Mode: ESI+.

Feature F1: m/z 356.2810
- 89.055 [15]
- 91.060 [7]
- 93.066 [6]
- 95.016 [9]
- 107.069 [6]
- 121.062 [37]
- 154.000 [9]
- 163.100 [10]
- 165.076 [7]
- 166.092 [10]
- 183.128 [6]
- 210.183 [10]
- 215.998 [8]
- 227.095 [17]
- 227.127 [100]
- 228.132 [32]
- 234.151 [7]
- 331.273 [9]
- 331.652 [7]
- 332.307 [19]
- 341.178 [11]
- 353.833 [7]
Tentative composition C20H38NO4+. Some main peaks are unassigned, so the spectrum may be mixed. Observed at 665 s.

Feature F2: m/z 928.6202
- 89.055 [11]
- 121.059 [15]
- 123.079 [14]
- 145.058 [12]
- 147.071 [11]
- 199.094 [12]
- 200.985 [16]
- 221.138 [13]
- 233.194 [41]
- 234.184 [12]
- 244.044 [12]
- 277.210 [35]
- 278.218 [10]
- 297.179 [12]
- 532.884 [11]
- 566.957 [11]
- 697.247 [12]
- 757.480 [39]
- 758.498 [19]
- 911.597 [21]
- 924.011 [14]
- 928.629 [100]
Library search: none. No confident formula. Losses from the precursor: NH3 to 911.597. Observed at 666 s.

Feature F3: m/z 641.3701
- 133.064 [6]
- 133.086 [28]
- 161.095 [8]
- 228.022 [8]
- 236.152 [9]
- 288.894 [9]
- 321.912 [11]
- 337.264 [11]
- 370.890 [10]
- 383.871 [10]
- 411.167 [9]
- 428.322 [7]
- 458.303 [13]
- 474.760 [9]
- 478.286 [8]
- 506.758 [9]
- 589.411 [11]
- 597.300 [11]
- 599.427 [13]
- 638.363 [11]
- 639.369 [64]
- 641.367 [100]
Tentative composition C32H58KO10+. This ion alone may not settle the call. Observed at 667 s.

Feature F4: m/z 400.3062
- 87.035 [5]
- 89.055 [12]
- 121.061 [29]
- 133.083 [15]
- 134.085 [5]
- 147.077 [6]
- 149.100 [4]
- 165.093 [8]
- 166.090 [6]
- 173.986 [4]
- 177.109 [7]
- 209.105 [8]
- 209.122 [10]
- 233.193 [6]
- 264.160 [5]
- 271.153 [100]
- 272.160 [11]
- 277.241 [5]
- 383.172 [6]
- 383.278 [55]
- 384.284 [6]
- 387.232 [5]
Likely formula C22H38O5 ([M+NH4]+, ion C22H42NO5+). A better scan would help confirm this. (p = 0.89). Observed at 669 s.
Peak assignments: 383.278 = C22H39O5+ loss of NH3; 271.153 = C14H23O5+
Possible structures for C22H38O5 [M+NH4]+ (probability): 0.34 Triton X-45(n=4), CC(C)(C)CC(C)(C)c1ccc(OCCOCCOCCOCCO)cc1; 0.66 not listed

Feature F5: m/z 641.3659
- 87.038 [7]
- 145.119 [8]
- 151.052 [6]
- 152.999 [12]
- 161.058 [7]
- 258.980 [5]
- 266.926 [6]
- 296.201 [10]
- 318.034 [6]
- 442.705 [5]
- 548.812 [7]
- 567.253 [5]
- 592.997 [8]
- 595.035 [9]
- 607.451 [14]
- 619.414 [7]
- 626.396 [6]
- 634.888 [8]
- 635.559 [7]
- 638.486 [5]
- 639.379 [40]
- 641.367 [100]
Tentative composition C32H58KO10+. This ion alone may not settle the call. Observed at 670 s.

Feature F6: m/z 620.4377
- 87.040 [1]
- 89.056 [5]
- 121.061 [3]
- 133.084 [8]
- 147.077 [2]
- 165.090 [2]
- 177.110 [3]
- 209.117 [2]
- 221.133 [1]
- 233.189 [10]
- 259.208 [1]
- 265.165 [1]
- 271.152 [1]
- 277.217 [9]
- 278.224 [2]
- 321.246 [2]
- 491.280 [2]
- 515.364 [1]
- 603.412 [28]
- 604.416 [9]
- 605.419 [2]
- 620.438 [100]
[M+NH4]+ of C32H58O10; best candidate, uncertain: Igepal CA, CC(C)(C)CC(C)(C)c1ccc(OCCOCCOCCOCCOCCOCCOCCOCCOCCO)cc1. (p = 0.59). Observed at 670 s.
Peak assignments: 620.438 = C32H62NO10+ (precursor); 603.412 = C32H59O10+ loss of NH3; 491.280 = C24H43O10+; 277.217 = C18H29O2+; 233.189 = C16H25O+; 209.117 = C12H17O3+; 177.110 = C8H17O4+; 165.090 = C10H13O2+; 133.084 = C6H13O3+
Possible structures for C32H58O10 [M+NH4]+ (probability): 0.59 Igepal CA, CC(C)(C)CC(C)(C)c1ccc(OCCOCCOCCOCCOCCOCCOCCOCCOCCO)cc1; 0.13 CCCCCCCCc1ccc(OCCOCCOCCOCCOCCOCCOCCOCCOCCO)cc1; 0.28 not listed

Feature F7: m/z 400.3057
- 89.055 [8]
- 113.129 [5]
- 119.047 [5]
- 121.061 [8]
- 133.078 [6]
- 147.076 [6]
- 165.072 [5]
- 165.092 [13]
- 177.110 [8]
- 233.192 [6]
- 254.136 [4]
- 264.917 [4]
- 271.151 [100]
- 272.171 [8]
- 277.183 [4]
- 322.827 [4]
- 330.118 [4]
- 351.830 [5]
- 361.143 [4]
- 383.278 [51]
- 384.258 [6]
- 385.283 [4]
Likely formula C22H38O5 ([M+NH4]+, ion C22H42NO5+). A better scan would help confirm this. (p = 0.89). Observed at 670 s.
Peak assignments: 383.278 = C22H39O5+ loss of NH3; 271.151 = C14H23O5+; 119.047 = C8H7O+
Possible structures for C22H38O5 [M+NH4]+ (probability): 0.34 Triton X-45(n=4), CC(C)(C)CC(C)(C)c1ccc(OCCOCCOCCOCCO)cc1; 0.66 not listed

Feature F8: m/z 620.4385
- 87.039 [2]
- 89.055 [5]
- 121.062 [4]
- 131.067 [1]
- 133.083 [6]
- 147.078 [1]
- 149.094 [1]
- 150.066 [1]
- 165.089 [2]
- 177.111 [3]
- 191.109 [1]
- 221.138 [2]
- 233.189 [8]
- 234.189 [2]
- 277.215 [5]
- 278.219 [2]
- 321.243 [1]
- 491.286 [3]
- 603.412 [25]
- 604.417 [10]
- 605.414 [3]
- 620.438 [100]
[M+NH4]+ of C32H58O10; best candidate, uncertain: Igepal CA, CC(C)(C)CC(C)(C)c1ccc(OCCOCCOCCOCCOCCOCCOCCOCCOCCO)cc1. Likely class: Benzene and substituted derivatives. (p = 0.59). Observed at 671 s.
Peak assignments: 620.438 = C32H62NO10+ (precursor); 603.412 = C32H59O10+ loss of NH3; 491.286 = C24H43O10+; 277.215 = C18H29O2+; 233.189 = C16H25O+; 221.138 = C10H21O5+; 177.111 = C8H17O4+; 165.089 = C10H13O2+
Possible structures for C32H58O10 [M+NH4]+ (probability): 0.59 Igepal CA, CC(C)(C)CC(C)(C)c1ccc(OCCOCCOCCOCCOCCOCCOCCOCCOCCO)cc1; 0.13 CCCCCCCCc1ccc(OCCOCCOCCOCCOCCOCCOCCOCCOCCO)cc1; 0.28 not listed

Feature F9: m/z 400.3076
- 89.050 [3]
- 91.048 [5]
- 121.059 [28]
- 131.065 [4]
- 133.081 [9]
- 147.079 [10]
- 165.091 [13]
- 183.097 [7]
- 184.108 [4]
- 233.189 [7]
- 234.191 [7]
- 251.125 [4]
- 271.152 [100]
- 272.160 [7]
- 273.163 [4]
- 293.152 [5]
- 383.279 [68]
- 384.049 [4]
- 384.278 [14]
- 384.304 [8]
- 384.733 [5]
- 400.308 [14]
The ion is C22H42NO5+. A better scan would help confirm this. (p = 0.94). Observed at 671 s.
Peak assignments: 400.308 = C22H42NO5+ (precursor); 383.279 = C22H39O5+ loss of NH3; 271.152 = C14H23O5+; 165.091 = C10H13O2+; 147.079 = C10H11O+

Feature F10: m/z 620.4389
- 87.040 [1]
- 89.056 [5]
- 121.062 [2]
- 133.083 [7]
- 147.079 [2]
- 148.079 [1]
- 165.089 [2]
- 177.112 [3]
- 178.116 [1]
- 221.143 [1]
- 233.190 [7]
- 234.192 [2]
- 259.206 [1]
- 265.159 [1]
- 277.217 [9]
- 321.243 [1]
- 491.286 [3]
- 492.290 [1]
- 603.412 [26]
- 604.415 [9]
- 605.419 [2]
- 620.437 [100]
[M+NH4]+ of C32H58O10; best candidate, uncertain: Igepal CA, CC(C)(C)CC(C)(C)c1ccc(OCCOCCOCCOCCOCCOCCOCCOCCOCCO)cc1. (p = 0.59). Observed at 672 s.
Peak assignments: 620.437 = C32H62NO10+ (precursor); 603.412 = C32H59O10+ loss of NH3; 491.286 = C24H43O10+; 277.217 = C18H29O2+; 265.159 = C19H21O+; 233.190 = C16H25O+; 177.112 = C8H17O4+; 147.079 = C10H11O+
Possible structures for C32H58O10 [M+NH4]+ (probability): 0.59 Igepal CA, CC(C)(C)CC(C)(C)c1ccc(OCCOCCOCCOCCOCCOCCOCCOCCOCCO)cc1; 0.13 CCCCCCCCc1ccc(OCCOCCOCCOCCOCCOCCOCCOCCOCCO)cc1; 0.28 not listed

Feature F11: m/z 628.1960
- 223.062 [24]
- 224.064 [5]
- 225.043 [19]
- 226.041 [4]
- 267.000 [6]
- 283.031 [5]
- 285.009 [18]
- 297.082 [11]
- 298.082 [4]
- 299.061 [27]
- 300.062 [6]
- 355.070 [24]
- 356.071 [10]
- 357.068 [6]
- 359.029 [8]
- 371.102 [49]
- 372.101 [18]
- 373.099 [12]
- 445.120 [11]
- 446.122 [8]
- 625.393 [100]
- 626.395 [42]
Likely siloxane background ion. A better scan would help confirm this. (p = 0.93). Observed at 675 s.

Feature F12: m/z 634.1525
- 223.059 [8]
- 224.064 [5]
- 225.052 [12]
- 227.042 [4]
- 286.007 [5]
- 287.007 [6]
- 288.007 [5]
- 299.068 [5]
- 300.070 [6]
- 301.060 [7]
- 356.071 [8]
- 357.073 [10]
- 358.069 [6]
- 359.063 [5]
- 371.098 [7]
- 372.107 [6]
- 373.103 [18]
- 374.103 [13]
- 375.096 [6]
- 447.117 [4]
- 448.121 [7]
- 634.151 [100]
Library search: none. Ranked ion formulas (unconfirmed): C30H29NNaO13+ (100% of fragment height). Observed at 675 s.

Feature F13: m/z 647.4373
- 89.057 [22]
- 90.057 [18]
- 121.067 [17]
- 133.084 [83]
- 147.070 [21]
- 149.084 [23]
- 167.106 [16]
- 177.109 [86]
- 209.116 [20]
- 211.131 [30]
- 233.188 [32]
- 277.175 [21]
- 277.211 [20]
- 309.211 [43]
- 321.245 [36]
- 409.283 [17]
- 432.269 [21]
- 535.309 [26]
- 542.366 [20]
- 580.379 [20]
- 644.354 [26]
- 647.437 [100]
Tentative composition C34H63O11+. A better scan would help confirm this. Some main peaks are unassigned, so the spectrum may be mixed. Observed at 675 s.

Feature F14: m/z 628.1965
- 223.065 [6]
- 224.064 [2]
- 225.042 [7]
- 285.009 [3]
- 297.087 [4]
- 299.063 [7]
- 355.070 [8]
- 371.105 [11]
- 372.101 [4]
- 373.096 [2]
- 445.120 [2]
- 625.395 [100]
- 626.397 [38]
Likely siloxane background ion. A better scan would help confirm this. (p = 0.93). Observed at 677 s.

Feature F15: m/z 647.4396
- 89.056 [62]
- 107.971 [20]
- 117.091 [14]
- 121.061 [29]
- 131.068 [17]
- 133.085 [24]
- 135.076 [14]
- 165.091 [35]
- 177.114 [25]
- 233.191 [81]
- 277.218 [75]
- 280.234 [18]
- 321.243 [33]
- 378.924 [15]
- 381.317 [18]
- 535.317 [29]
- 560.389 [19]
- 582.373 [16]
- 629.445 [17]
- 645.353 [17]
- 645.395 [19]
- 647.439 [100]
Tentative composition C34H63O11+. A better scan would help confirm this. Observed at 677 s.

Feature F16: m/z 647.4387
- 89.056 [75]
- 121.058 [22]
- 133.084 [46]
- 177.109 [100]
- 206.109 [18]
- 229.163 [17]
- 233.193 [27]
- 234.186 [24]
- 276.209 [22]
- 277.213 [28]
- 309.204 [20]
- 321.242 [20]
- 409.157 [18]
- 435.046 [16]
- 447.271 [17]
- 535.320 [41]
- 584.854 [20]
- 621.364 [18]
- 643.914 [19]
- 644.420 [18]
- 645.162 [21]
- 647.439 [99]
Tentative composition C34H63O11+. A better scan would help confirm this. Some main peaks are unassigned, so the spectrum may be mixed. Observed at 678 s.

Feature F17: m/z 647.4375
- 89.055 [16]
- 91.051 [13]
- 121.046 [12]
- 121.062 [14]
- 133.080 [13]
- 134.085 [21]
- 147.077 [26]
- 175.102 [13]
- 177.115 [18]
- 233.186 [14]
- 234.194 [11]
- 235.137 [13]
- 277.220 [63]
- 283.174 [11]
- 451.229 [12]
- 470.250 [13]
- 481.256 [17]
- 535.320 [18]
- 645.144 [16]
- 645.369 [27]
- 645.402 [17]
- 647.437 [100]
Tentative composition C34H63O11+. A better scan would help confirm this. Some main peaks are unassigned, so the spectrum may be mixed. Observed at 681 s.

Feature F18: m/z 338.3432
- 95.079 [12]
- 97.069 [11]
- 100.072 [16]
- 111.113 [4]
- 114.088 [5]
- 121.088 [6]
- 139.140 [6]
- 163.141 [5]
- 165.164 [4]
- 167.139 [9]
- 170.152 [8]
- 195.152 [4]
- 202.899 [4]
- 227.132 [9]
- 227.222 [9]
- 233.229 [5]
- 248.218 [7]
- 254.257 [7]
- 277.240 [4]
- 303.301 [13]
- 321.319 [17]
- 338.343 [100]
The ion is C22H44NO+. A better scan would help confirm this. Observed at 683 s.

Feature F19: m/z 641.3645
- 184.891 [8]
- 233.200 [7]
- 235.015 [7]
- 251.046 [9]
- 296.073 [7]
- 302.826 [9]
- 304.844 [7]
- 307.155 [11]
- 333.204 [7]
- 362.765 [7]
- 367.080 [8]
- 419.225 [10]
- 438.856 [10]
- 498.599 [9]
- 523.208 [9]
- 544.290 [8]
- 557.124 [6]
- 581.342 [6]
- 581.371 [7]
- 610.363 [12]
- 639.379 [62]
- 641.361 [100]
The ion is C32H58KO10+. This ion alone may not settle the call. Observed at 684 s.

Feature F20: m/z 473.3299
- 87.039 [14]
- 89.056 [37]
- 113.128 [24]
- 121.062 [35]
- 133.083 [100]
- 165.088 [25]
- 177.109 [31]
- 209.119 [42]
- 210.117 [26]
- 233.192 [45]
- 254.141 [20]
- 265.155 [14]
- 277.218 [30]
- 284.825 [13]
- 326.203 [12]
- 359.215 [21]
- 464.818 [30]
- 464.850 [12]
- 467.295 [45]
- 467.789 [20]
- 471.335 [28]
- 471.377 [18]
Tentative composition C26H47O7+. The selected precursor is its M+2 isotope peak. Observed at 685 s.

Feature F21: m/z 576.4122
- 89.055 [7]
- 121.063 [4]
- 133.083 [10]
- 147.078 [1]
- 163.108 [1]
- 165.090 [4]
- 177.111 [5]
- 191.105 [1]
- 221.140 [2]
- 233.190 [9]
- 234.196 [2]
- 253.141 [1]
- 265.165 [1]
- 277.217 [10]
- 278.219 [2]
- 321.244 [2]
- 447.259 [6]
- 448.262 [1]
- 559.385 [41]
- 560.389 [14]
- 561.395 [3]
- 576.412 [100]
Likely Anapoe-X-114, CC(C)(C)CC(C)(C)c1ccc(OCCOCCOCCOCCOCCOCCOCCOCCO)cc1 (C30H54O9, [M+NH4]+). (p = 0.75). Observed at 685 s.
Peak assignments: 576.412 = C30H58NO9+ (precursor); 559.385 = C30H55O9+ loss of NH3; 447.259 = C22H39O9+; 277.217 = C18H29O2+; 233.190 = C16H25O+; 177.111 = C8H17O4+; 165.090 = C10H13O2+
Possible structures for C30H54O9 [M+NH4]+ (probability): 0.75 Anapoe-X-114, CC(C)(C)CC(C)(C)c1ccc(OCCOCCOCCOCCOCCOCCOCCOCCO)cc1; 0.04 CCCCCCCCc1ccc(OCCOCCOCCOCCOCCOCCOCCOCCO)cc1; 0.21 not listed

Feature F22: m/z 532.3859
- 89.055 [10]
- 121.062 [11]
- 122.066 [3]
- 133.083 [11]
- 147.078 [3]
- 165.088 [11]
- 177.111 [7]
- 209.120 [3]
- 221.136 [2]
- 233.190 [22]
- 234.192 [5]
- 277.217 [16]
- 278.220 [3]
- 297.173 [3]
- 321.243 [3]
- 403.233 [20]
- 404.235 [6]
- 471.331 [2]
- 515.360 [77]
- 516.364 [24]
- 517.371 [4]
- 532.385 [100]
Likely CC(C)(C)CC(C)(C)c1ccc(OCCOCCOCCOCCOCCOCCOCCO)cc1 (C28H50O8, [M+NH4]+). (p = 0.76). Observed at 686 s.
Peak assignments: 532.385 = C28H54NO8+ (precursor); 515.360 = C28H51O8+ loss of NH3; 403.233 = C20H35O8+; 277.217 = C18H29O2+; 233.190 = C16H25O+
Possible structures for C28H50O8 [M+NH4]+ (probability): 0.76 CC(C)(C)CC(C)(C)c1ccc(OCCOCCOCCOCCOCCOCCOCCO)cc1; 0.04 CCCCCC(C)(C)c1ccc(OCCOCCOCCOCCOCCOCCOCCO)cc1; 0.20 not listed

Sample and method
Organism: Citrus sinensis
Mass spectrometer: maXis 4G
Sample metadata: extract: ethanol (100%); material: leaf
Study: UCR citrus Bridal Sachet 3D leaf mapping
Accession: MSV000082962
